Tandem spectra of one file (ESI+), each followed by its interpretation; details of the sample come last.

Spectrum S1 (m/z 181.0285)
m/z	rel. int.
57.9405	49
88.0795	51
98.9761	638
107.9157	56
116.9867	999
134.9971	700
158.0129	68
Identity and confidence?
Probably not a sample metabolite as such: calcium adduct ion, CaC6H9N2O2+. Confidence 0.89. RT = 18.3 min

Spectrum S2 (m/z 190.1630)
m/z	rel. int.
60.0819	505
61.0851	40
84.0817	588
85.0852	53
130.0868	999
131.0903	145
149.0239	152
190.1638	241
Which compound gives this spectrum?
The ion is C9H21N2O2+. The selected precursor is its M+1 isotope peak. Confidence 0.98. RT = 18.4 min

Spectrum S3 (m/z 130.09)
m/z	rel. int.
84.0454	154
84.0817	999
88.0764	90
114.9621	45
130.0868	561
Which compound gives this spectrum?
No confident formula. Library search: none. RT = 18.3 min

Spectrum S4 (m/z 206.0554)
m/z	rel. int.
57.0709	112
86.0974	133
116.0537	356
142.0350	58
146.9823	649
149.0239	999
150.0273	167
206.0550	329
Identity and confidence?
No confident formula. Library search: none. RT = 18.2 min

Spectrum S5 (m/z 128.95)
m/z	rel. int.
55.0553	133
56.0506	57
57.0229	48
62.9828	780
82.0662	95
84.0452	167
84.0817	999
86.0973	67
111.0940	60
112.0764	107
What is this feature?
No confident formula. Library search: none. RT = 18.3 min

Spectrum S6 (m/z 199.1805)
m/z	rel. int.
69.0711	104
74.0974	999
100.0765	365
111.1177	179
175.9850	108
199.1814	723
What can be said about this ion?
Small ions: 111.1177 C8H15+, 100.0765 C5H10NO+, 74.0974 C4H12N+. No confident formula. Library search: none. RT = 18.3 min

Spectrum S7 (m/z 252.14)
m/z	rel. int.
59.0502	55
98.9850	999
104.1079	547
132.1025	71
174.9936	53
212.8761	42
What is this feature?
Small ions: 132.1025 C6H14NO2+, 104.1079 C5H14NO+. No confident formula. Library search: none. RT = 18.2 min

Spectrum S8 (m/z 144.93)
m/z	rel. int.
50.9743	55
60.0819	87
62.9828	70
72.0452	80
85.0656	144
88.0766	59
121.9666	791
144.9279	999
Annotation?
Likely inorganic or metal-containing ion. This scan alone may not settle the call. Confidence 0.78. RT = 18.4 min

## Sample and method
Organism or sample type: Geodermatophilaceae_bacterium
Acquired on: Q Exactive
Preparation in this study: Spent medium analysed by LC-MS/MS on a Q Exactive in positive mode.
Sample: treatment: bacterial isolate incubation in plant exudates; strain: URHA0031; material: spent medium; method: Q Exactive, positive mode, LC-MS/MS
Data set: Avena isolates exudates uptake
Accession: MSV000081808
